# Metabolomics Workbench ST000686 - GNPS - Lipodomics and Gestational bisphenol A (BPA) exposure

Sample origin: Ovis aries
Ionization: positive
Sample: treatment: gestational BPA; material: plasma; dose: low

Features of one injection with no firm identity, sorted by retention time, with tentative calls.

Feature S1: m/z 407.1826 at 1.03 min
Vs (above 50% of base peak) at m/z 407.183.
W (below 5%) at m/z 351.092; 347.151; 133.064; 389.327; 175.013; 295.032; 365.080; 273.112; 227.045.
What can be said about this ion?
Ion formula C23H28NaO5+; adduct and structure open. Another ion of the same compound would help confirm this.

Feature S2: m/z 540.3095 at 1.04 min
Vs (above 50% of base peak) at m/z 540.306 [precursor].
S (20-50%) at m/z 481.233 [C23H39NaO7P+ (C3H9N lost)].
W (below 5%) at m/z 335.259 [C21H35O3+]; 104.106 [C5H14NO+]; 146.981 [C2H5NaO4P+]; 197.190 [C13H25O+]; 523.387; 357.241.
Annotation?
Likely formula C26H48NO7P ([M+Na]+, ion C26H48NNaO7P+). Class: Glycerophospholipids. (p = 0.77)

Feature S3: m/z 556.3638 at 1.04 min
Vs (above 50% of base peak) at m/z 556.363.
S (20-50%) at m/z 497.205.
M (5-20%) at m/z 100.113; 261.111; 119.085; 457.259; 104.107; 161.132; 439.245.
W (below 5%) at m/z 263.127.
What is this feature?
Small ions: 161.132 C12H17+, 104.107 C5H14NO+, 100.113 C6H14N+. Possible markers: 104.107 (choline).

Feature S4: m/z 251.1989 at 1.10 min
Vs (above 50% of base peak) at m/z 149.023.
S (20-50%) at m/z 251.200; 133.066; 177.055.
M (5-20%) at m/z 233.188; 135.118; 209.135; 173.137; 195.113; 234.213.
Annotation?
Tentative composition C16H27O2+. This spectrum alone may not be enough to confirm it.

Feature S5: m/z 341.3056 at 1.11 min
Vs (above 50% of base peak) at m/z 281.248 [C18H33O2+ (C3H8O lost)]; 299.259 [C18H35O3+ (C3H6 lost)].
S (20-50%) at m/z 341.304 [precursor]; 301.142; 263.240.
M (5-20%) at m/z 245.227 [C18H29+ (C3H12O3 lost)]; 147.116 [C11H15+]; 95.086 [C7H11+]; 235.242 [C17H31+]; 281.215.
Best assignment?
Likely formula C21H40O3 ([M+H]+, ion C21H41O3+). (p = 0.72)

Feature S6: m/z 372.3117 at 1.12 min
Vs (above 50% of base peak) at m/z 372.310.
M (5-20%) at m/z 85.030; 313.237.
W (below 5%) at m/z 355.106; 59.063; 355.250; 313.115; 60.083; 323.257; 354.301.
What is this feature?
Ion formula C21H42NO4+; adduct and structure open.

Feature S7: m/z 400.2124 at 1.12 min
Vs (above 50% of base peak) at m/z 88.113; 88.076.
S (20-50%) at m/z 400.213 [precursor].
M (5-20%) at m/z 233.116 [C14H17O3+]; 133.064 [C9H9O+]; 187.112 [C13H15O+]; 300.165; 249.111 [C14H17O4+].
W (below 5%) at m/z 199.073; 119.085 [C9H11+].
Annotation?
Tentative composition C23H30NO5+. A better scan would help confirm this. (p = 0.70)

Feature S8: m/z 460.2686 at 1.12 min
Vs (above 50% of base peak) at m/z 460.268 [precursor]; 415.209 [C24H31O6+ (C2H7N lost)]; 119.086 [C9H11+]; 419.182.
M (5-20%) at m/z 135.081 [C9H11O+]; 281.139 [C15H21O5+].
W (below 5%) at m/z 147.063; 425.221; 129.055 [C6H9O3+]; 379.226 [C25H31O3+ (CH7NO3 lost)].
Identity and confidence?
Tentative composition C26H38NO6+. (p = 0.59)

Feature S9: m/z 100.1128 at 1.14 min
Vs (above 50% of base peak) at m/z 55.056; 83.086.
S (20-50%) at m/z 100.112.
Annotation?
Ion formula C6H14N+; adduct and structure open. A better scan would help confirm this. Some main peaks are unassigned, so the spectrum may be mixed.

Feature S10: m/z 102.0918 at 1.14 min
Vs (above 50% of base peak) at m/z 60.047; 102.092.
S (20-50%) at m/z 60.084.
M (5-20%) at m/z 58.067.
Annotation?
Tentative composition C5H12NO+.

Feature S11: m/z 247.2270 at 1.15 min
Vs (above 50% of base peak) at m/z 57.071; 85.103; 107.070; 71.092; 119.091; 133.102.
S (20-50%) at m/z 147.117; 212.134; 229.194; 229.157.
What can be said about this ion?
Tentative composition C14H31O3+. A better scan would help confirm this.

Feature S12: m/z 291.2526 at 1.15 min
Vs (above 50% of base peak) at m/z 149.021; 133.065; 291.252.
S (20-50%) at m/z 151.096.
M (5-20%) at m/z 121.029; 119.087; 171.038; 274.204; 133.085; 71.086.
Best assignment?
Small ions: 71.086 C5H11+.

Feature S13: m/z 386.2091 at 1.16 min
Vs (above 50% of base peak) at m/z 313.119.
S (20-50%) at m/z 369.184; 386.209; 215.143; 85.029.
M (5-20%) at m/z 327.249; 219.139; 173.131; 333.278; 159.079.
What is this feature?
Candidate ion formulas, none certain: C19H33NO5P+ (score 0.49, explains 69%); C18H32N3O4S+ (score 0.21, explains 69%); C21H28N3O4+ (score 0.19, explains 69%). Precursor loses NH3 to 369.184. Small ions: 85.029 C4H5O2+.

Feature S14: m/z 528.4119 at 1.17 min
Vs (above 50% of base peak) at m/z 528.411 [precursor].
S (20-50%) at m/z 511.386 [C26H55O9+ (NH3 lost)].
M (5-20%) at m/z 371.228 [C16H35O9+]; 133.089.
W (below 5%) at m/z 273.247; 88.113; 177.112 [C8H17O4+]; 89.060 [C4H9O2+]; 229.217 [C14H29O2+]; 119.088.
Best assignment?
Likely formula C26H54O9 ([M+NH4]+, ion C26H58NO9+). Class: Organooxygen compounds. (p = 0.86).
Candidates for C26H54O9 [M+NH4]+, with the chance of each: CCCCCCCCCCOCCOCCOCCOCCOCCOCCOCCOCCO, p=45% | none of these, p=55%

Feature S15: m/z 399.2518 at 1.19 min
Vs (above 50% of base peak) at m/z 399.250 [precursor].
S (20-50%) at m/z 299.161 [C12H28O6P+]; 199.072 [C6H16O5P+].
M (5-20%) at m/z 135.080 [C9H11O+]; 338.967; 265.133; 119.086 [C9H11+]; 136.084.
W (below 5%) at m/z 133.064 [C9H9O+]; 207.102 [C12H15O3+].
What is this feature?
Tentatively Tri(butoxyethyl)phosphate, CCCCOCCOP(=O)(OCCOCCCC)OCCOCCCC (C18H39O7P, [M+H]+). Class: Organic phosphoric acids and derivatives. (p = 0.58).
Candidates for C18H39O7P [M+H]+, with the chance of each: Tri(butoxyethyl)phosphate, CCCCOCCOP(=O)(OCCOCCCC)OCCOCCCC, p=70% | tris[1-(2-methylpropoxy)ethyl] phosphate, CC(C)COC(C)OP(=O)(OC(C)OCC(C)C)OC(C)OCC(C)C, p=12% | none of these, p=18%

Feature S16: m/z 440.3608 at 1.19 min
Vs (above 50% of base peak) at m/z 423.331 [C22H47O7+ (NH3 lost)]; 440.359 [precursor].
S (20-50%) at m/z 283.174 [C12H27O7+]; 133.086 [C6H13O3+].
M (5-20%) at m/z 89.061; 177.112 [C8H17O4+]; 229.215 [C14H29O2+]; 380.956.
Which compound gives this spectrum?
[M+NH4]+ of C22H46O7; a weak lead is CCCCCCCCCCOCCOCCOCCOCCOCCOCCO or something close to it. Class: Organooxygen compounds. (p = 0.60).
Candidates for C22H46O7 [M+NH4]+, with the chance of each: CCCCCCCCCCOCCOCCOCCOCCOCCOCCO, p=60% | CC(C)CCCCCCCOCCOCCOCCOCCOCCOCCO, p=5% | CCCCCC(CCC)COCCOCCOCCOCCOCCOCCO, p=3% | none of these, p=32%

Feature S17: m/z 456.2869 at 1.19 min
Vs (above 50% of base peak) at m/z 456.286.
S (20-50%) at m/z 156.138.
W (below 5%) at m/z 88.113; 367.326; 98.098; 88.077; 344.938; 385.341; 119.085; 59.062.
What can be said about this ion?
Small ions: 88.113 C5H14N+, 88.077 C4H10NO+.

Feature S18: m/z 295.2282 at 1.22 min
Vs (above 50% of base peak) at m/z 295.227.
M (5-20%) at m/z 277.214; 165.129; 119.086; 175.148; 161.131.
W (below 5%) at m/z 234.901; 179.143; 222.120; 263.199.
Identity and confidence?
Tentative composition C18H31O3+.

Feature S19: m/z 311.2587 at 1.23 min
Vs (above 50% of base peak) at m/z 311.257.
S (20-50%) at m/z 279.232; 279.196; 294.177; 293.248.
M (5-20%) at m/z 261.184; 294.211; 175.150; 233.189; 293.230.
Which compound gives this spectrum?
Tentative composition C19H35O3+.

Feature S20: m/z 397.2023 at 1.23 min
Vs (above 50% of base peak) at m/z 397.201 [precursor].
S (20-50%) at m/z 135.080 [C9H11O+]; 207.101 [C12H15O3+]; 263.128 [C15H19O4+]; 119.085 [C9H11+]; 133.065 [C9H9O+].
M (5-20%) at m/z 107.086 [C8H11+]; 199.112 [C14H15O+]; 149.095 [C10H13O+]; 101.024 [C4H5O3+].
What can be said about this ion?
Tentative composition C24H29O5+. (p = 0.58).
Candidates for C24H30O6 [M+H-H2O]+, with the chance of each: Dimethyldibenzylidene sorbitol, Cc1ccc(C2OC3COC(c4ccc(C)c(C)c4)OC3C(C(O)CO)O2)cc1C, p=10% | Cc1cc(C)cc(C2OC3COC(c4cc(C)cc(C)c4)OC3C(C(O)CO)O2)c1, p=3% | none of these, p=87%

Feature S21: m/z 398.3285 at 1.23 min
Vs (above 50% of base peak) at m/z 398.325 [precursor].
M (5-20%) at m/z 135.080 [C9H11O+]; 207.100 [C12H15O3+]; 208.104; 264.130; 119.085 [C9H11+]; 136.083; 133.064 [C9H9O+]; 85.029 [C4H5O2+]; 263.126.
What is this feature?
Tentative composition C23H44NO4+. (p = 0.57)

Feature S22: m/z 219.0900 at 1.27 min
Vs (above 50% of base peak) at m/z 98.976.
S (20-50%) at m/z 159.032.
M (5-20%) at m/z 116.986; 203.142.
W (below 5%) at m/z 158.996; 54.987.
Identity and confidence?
Reads as metal adduct ion. (p = 0.71)

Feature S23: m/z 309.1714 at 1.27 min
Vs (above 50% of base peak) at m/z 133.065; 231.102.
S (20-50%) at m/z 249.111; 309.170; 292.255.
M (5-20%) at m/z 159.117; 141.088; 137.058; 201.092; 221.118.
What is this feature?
Small ions: 159.117 C12H15+.

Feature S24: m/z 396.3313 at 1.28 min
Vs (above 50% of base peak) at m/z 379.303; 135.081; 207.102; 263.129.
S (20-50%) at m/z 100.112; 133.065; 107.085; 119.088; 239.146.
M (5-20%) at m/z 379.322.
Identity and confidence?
Precursor loses NH3 to 379.303. Small ions: 107.085 C8H11+, 100.112 C6H14N+.

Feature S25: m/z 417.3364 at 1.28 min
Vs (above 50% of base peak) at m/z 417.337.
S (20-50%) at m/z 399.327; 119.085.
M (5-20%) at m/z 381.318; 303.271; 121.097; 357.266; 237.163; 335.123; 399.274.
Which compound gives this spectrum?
Likely formula C27H44O3 ([M+H]+, ion C27H45O3+).

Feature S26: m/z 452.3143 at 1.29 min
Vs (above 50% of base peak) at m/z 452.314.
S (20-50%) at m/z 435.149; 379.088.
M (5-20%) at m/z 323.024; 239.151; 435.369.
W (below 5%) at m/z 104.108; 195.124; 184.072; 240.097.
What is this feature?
Tentative composition C22H47NO6P+.

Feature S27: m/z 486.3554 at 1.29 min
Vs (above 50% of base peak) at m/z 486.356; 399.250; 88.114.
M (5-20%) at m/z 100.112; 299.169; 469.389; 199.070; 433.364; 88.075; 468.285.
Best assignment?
Small ions: 100.112 C6H14N+, 88.075 C4H10NO+.

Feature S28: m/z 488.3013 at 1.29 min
Vs (above 50% of base peak) at m/z 488.299 [precursor]; 471.275 [C28H39O6+ (NH3 lost)]; 415.211 [C24H31O6+ (C4H11N lost)]; 119.085 [C9H11+].
S (20-50%) at m/z 249.111 [C14H17O4+]; 231.105; 133.065 [C9H9O+].
M (5-20%) at m/z 135.079 [C9H11O+]; 291.158 [C17H23O4+]; 74.097.
What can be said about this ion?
Tentative composition C28H42NO6+. A better scan would help confirm this. (p = 0.87)

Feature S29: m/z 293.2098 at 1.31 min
Vs (above 50% of base peak) at m/z 293.209 [precursor]; 133.064 [C9H9O+].
S (20-50%) at m/z 237.116; 275.200 [C18H27O2+ (H2O lost)].
M (5-20%) at m/z 149.023; 242.107; 181.051; 143.087; 79.054 [C6H7+]; 133.101 [C10H13+].
Best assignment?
Tentative composition C18H29O3+. A better scan would help confirm this. (p = 0.81)

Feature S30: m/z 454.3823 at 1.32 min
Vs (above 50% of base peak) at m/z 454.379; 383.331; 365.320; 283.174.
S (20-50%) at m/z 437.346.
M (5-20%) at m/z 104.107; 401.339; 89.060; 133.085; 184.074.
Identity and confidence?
Small ions: 104.107 C5H14NO+, 89.060 C4H9O2+. Possible markers: 104.107 (choline).
